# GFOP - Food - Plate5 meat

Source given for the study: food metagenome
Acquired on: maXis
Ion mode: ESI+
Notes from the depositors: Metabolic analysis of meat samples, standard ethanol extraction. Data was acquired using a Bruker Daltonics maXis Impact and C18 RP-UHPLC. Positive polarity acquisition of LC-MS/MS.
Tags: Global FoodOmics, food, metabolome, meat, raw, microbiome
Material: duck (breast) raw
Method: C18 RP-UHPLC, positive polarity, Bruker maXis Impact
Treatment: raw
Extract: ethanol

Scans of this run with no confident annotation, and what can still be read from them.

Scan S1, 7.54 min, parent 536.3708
m/z 60.0819,5 104.1072,21 [C5H14NO+] 125.0006,9 [C2H6O4P+] 135.1191,6 146.9859,4 155.0116,6 173.0824,4 184.0733,100 [C5H15NO4P+] 185.0751,7 241.1297,5 364.2566,5 365.3063,15 [C23H41O3+] 533.3724,4 534.3896,9 536.3672,13 [C27H55NO7P+ precursor].
Which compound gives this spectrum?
Tentatively the lipid LPC 19:1 (C27H54NO7P, [M+H]+). Confidence 0.52.

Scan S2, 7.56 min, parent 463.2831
m/z 81.0697,4 95.0858,11 [C7H11+] 98.9841,30 [H4O4P+] 109.1007,9 [C8H13+] 123.1172,7 [C9H15+] 127.0150,30 [C2H8O4P+] 128.0197,3 133.1000,4 149.1344,4 155.0110,43 [C3H8O5P+] 183.0422,56 [C5H12O5P+] 184.0477,4 184.0751,7 201.0523,9 [C5H14O6P+] 245.2278,3 263.2381,8 337.2749,100 [C21H37O3+] 338.2794,24.
What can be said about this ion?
[M+H]+ of C23H43O7P; a weak lead is CCCCCC=CCC=CCCCCCCCC(=O)OCC(O)COP(=O)(O)OCC or something close to it. Confidence 0.52.
Possible structures for C23H43O7P [M+H]+ (probability): CCCCCC=CCC=CCCCCCCCC(=O)OCC(O)COP(=O)(O)OCC: 0.41 | CCCCCC=CCC=CCCCCCCCC(=O)OC(CO)COP(=O)(O)OCC (in silico): 0.05 | other: 0.54

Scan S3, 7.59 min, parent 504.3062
m/z 184.0737,5 195.0024,8 [C3H9NaO6P+] 228.9783,5 290.9334,4 308.9452,12 341.3056,43 [C21H41O3+] 342.3098,10 364.9715,7 381.3012,6 443.2545,11 [C21H41NaO6P+ loss of C2H7NO] 444.2568,4 461.2638,100 [C21H43NaO7P+ loss of C2H5N] 462.2689,27 463.2709,4 477.2315,22 478.2309,6 495.2400,11 504.3037,7 [C23H48NNaO7P+ precursor].
Best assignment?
Tentatively the lipid LPE 18:0 (C23H48NO7P, [M+Na]+). A better scan would help confirm this. Confidence 0.59.

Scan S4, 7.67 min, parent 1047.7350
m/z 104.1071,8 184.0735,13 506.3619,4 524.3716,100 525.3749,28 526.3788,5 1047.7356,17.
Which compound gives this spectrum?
Ion formula C52H109N2O14P2+; adduct and structure open. Much of the strong signal is not assigned to this ion.

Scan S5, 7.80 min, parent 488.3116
m/z 145.9970,5 [C2H6NNaO3P+] 176.9926,30 [C3H7NaO5P+] 184.0728,12 195.0019,5 [C3H9NaO6P+] 294.3273,4 365.2921,4 427.2550,7 445.2689,100 [C21H43NaO6P+ loss of C2H5N] 446.2723,18 461.2384,4 488.3137,7 [C23H48NNaO6P+ precursor].
What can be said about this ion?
Probably LPE O-18:1, C23H48NO6P, as [M+Na]+. Confidence 0.71.

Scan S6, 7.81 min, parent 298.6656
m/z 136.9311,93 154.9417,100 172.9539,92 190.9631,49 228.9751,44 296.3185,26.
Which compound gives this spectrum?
Reads as inorganic or metal-containing ion. Confidence 0.65.

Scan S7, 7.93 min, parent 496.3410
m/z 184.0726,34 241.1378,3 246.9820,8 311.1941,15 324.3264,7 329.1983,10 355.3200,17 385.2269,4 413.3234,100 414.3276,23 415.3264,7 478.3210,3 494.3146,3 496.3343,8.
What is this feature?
Tentative composition C24H51NO7P+.

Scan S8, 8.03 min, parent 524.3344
m/z 86.0596,52 [C4H8NO+] 104.1057,11 125.0007,7 [C2H6O4P+] 184.0735,100 [C5H15NO4P+] 185.0725,9 241.1349,6 339.2845,10 341.3042,22 [C21H41O3+] 506.3614,4 521.3466,8 522.3565,18.
What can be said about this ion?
Probably PC 17:0, C25H50NO8P, as [M+H]+. Confidence 0.79.

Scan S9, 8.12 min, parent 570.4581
m/z 89.0602,28 [C4H9O2+] 133.0862,100 [C6H13O3+] 134.0902,5 177.1116,46 [C8H17O4+] 178.1158,6 184.0720,12 [C9H12O4+•] 195.1224,4 [C8H19O5+] 221.1341,7 265.1594,3 283.1736,4 327.2008,8 [C14H31O8+] 371.2281,61 [C16H35O9+] 372.2331,11 570.4562,5 [C29H64NO9+ precursor].
Identity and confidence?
Likely formula C29H60O9 ([M+NH4]+, ion C29H64NO9+). Class: Organooxygen compounds. Confidence 0.90.
Possible structures for C29H60O9 [M+NH4]+ (probability): CCCCCCCCCCCC(C)OCCOCCOCCOCCOCCOCCOCCOCCO: 0.27 | CCCCCCCCCCCCCOCCOCCOCCOCCOCCOCCOCCOCCO: 0.18 | other: 0.55

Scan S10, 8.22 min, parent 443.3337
m/z 85.0289,100 [C4H5O2+] 144.0987,12 175.0169,16 184.0738,30 231.0792,57 287.1411,6 299.2937,6 [C19H39O2+] 383.3159,62 [C23H43O4+ loss of H5NaO2] 384.3214,15 443.3343,58 [C23H48NaO6+ precursor].
Best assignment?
Tentative composition C23H48NaO6+. Another ion of the same compound would help confirm this. Confidence 0.51.

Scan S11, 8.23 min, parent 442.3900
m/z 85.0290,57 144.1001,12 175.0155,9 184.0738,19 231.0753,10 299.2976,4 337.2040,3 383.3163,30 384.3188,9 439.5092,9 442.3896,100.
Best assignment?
Losses from the precursor: C3H9N to 383.3163. By mass alone: 85.0290 C4H5O2+. No formula scored well. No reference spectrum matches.

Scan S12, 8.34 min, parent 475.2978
m/z 83.0871,5 85.0294,23 95.0871,5 144.1030,6 184.0750,22 251.0477,93 [C12H12O4P+] 252.0502,13 307.1098,100 [C16H20O4P+] 308.1126,18 309.1144,5 363.1719,81 [C20H28O4P+] 364.1770,22 365.1817,5 419.2319,12 420.2461,8.
Identity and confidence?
Likely formula C28H43O4P ([M+H]+, ion C28H44O4P+). Confidence 0.89.
Possible structures for C28H43O4P [M+H]+ (probability): bis(2,4-ditert-butylphenyl) hydrogen phosphate, CC(C)(C)c1ccc(OP(=O)(O)Oc2ccc(C(C)(C)C)cc2C(C)(C)C)c(C(C)(C)C)c1: 0.30 | bis(2,6-ditert-butylphenyl) hydrogen phosphate, CC(C)(C)c1cccc(C(C)(C)C)c1OP(=O)(O)Oc1c(C(C)(C)C)cccc1C(C)(C)C: 0.07 | CC(C)(C)CC(C)(C)c1ccc(OP(=O)(O)Oc2ccc(C(C)(C)CC(C)(C)C)cc2)cc1: 0.04 | bis(3,5-ditert-butylphenyl) hydrogen phosphate, CC(C)(C)c1cc(OP(=O)(O)Oc2cc(C(C)(C)C)cc(C(C)(C)C)c2)cc(C(C)(C)C)c1: 0.03 | other: 0.56

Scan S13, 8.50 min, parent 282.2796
m/z 69.0704,54 [C5H9+] 81.0705,51 [C6H9+] 83.0862,100 [C6H11+] 93.0700,55 [C7H9+] 95.0854,72 [C7H11+] 97.0652,58 [C6H9O+] 97.1011,94 [C7H13+] 100.0760,73 [C5H10NO+] 107.0854,63 [C8H11+] 109.1004,51 [C8H13+] 111.0797,51 [C7H11O+] 114.0912,67 [C6H12NO+] 121.1017,81 [C9H13+] 125.0962,45 [C8H13O+] 135.1169,92 [C10H15+] 149.1327,68 [C11H17+] 240.2695,57 [C16H34N+ loss of C2H2O] 282.2794,64 [C18H36NO+ precursor].
What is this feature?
Tentatively the lipid FA 18:1 amide (C18H35NO, [M+H]+). Confidence 0.51.

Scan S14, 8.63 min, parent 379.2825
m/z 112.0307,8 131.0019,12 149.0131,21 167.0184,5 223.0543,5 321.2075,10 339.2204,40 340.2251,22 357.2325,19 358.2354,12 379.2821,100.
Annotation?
Ion formula C21H40NaO4+; adduct and structure open. Another ion of the same compound would help confirm this. Much of the strong signal is not assigned to this ion.

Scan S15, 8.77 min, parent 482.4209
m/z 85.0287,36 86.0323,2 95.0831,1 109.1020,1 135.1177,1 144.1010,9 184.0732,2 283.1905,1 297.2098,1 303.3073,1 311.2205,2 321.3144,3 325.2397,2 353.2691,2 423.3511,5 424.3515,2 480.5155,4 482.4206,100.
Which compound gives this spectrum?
Formula candidates: C29H56NO4+ (46% of fragment height). Assuming C29H56NO4+: fragments: 353.2691 C21H37O4+, 321.3144 C22H41O+, 311.2205 C18H31O4+, 283.1905 C16H27O4+, 144.1010 C7H14NO2+, 85.0287 C4H5O2+. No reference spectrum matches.

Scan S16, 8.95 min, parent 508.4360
m/z 85.0288,29 [C4H5O2+] 86.0316,2 95.0882,2 97.1026,4 107.0863,3 [C8H11+] 109.1025,2 144.1016,10 [C7H14NO2+] 153.1287,3 184.0728,5 [C9H12O4+•] 311.2210,2 [C18H31O4+] 449.3542,2 508.4362,100 [C31H58NO4+ precursor].
Annotation?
Ion formula C31H58NO4+; adduct and structure open. Confidence 0.99.

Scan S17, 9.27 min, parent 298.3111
m/z 88.0764,2 [C4H10NO+] 102.0920,4 [C5H12NO+] 114.0925,2 200.1992,1 256.2641,26 [C16H34NO+ loss of C3H6] 257.2630,4 280.3027,2 298.3107,100 [C19H40NO+ precursor].
What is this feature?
Likely formula C19H39NO ([M+H]+, ion C19H40NO+). Confidence 0.98.
Possible structures for C19H39NO [M+H]+ (probability): Hexadecanoic acid propylamide, CCCCCCCCCCCCCCCC(=O)NCCC: 0.15 | Palmitoylisopropylamide, CCCCCCCCCCCCCCCC(=O)NC(C)C: 0.09 | other: 0.76

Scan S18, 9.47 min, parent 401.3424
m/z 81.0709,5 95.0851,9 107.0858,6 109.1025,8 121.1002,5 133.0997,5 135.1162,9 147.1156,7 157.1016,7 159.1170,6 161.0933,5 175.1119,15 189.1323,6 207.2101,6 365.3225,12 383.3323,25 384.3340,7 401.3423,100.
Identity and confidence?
Ion formula C27H45O2+; adduct and structure open.

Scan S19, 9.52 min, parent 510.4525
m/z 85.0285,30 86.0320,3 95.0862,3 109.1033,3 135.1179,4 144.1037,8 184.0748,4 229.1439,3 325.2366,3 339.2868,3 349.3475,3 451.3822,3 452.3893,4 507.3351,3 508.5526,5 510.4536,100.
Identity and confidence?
By mass alone: 85.0285 C4H5O2+. Formula candidates: C31H60NO4+ (33% of fragment height). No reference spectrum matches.

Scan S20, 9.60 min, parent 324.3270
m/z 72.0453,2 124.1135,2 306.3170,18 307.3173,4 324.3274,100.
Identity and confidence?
Likely formula C21H41NO ([M+H]+, ion C21H42NO+).

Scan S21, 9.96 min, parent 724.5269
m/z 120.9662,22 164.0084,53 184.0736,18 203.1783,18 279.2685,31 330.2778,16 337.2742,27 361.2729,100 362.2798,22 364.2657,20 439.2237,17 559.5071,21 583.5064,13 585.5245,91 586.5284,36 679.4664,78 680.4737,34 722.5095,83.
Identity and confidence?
Ion formula C41H75NO7P+; adduct and structure open.

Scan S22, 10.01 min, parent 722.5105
m/z 120.9659,29 164.0079,53 [C2H8NNaO4P+] 184.0733,25 279.2693,34 337.2734,100 [C21H37O3+] 338.2750,18 361.2752,64 362.2790,15 364.2603,15 390.2761,16 439.2213,13 [C21H37NaO6P+] 559.5098,26 [C37H67O3+] 581.4921,17 585.5212,42 [C37H70NaO3+] 586.5276,14 679.4675,80 [C37H69NaO7P+ loss of C2H5N] 680.4708,30 722.5085,72 [C39H74NNaO7P+ precursor].
Best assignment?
Tentative composition C39H74NNaO7P+. Class: Glycerophospholipids. Confidence 0.89.

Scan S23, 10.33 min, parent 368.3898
m/z 144.1391,24 [C8H18NO+] 256.2645,7 366.1426,3 368.3880,100 [C24H50NO+ precursor].
Which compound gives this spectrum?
Likely formula C24H49NO ([M+H]+, ion C24H50NO+). A better scan would help confirm this. Confidence 0.88.
Possible structures for C24H49NO [M+H]+ (probability): N-octylhexadecanamide, CCCCCCCCCCCCCCCC(=O)NCCCCCCCC: 0.48 | N-dodecyldodecanamide, CCCCCCCCCCCCNC(=O)CCCCCCCCCCC: 0.07 | amylamine-C19:0, CCCCCCCCCCCCCCCCCCC(=O)NCCCCC: 0.06 | 14-methyl-N-octylpentadecanamide, CCCCCCCCNC(=O)CCCCCCCCCCCCC(C)C: 0.03 | other: 0.36

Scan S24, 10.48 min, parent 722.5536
m/z 93.0697,6 [C7H9+] 123.1167,7 [C9H15+] 133.1007,7 [C10H13+] 135.1146,6 184.0733,30 279.2685,12 [C19H35O+] 305.2835,7 [C21H37O+] 335.2553,10 [C19H36NaO3+] 337.2746,100 [C21H37O3+] 338.2737,10 363.2906,70 [C23H39O3+] 364.2675,17 364.2882,17 390.2752,14 585.5238,20 586.5327,6 679.4645,8 722.5557,90 [C40H77NNaO8+ precursor].
Identity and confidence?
Probably HexCer 34:1;O2, C40H77NO8, as [M+Na]+. Another ion of the same compound would help confirm this. Confidence 0.83.

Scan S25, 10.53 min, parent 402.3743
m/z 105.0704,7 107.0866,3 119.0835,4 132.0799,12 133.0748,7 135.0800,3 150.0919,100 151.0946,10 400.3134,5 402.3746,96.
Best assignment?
Formula candidates: C27H48NO+ (49% of fragment height). If right, neutral C27H47NO, [M+H]+. Assuming C27H48NO+: main product ions: 150.0919 C9H12NO+, 132.0799 C9H10N+, 105.0704 C8H9+. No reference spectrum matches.
